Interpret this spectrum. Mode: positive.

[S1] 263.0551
strong (>30%): 263.0545 [C13H11O6+ (precursor)]
medium (5-30%): 162.1122 217.0491 [C12H9O4+ (loss of CH2O2)] 245.0440 [C13H9O5+ (loss of H2O)]
weak (<5%): 81.0697 88.0392 95.0854 98.0963 109.1011 116.1069 133.1009 144.1017 147.1165 163.1156 189.0542 218.0527 245.2256 246.0476
Call: Tentative composition C13H11O6+. A better scan would help confirm this. RT = 163 s

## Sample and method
Organism or sample type: Alternaria
Mass spectrometer: Q Exactive
Method: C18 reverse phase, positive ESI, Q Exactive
Material: fungal culture extract
Time: 3 weeks
Extract: ethyl acetate
Study: Chemical and Genetic Fungal Diversity
MassIVE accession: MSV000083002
